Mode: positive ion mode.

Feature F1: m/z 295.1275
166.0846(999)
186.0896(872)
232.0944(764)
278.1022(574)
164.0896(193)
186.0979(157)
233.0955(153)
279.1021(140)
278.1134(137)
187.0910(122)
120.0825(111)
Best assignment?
The ion is C14H19N2O5+.

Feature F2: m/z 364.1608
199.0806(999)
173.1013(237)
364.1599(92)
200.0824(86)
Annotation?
Ion C16H22N5O5+, likely [M+H]+ of C16H21N5O5; structure open.

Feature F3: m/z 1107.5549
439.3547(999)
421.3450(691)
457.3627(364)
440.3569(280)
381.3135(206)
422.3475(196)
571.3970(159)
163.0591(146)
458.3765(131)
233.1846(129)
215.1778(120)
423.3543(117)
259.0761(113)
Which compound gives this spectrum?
Tentatively Soyasaponin A2, CC1(C)CC2C3=CCC4C5(C)CCC(OC6OC(C(=O)O)C(O)C(O)C6OC6OC(CO)C(O)C(O)C6O)C(C)(CO)C5CCC4(C)C3(C)CCC2(C)C(OC2OCC(O)C(OC3OC(CO)C(O)C(O)C3O)C2O)C1O or a related isomer (C53H86O24, [M+H]+).
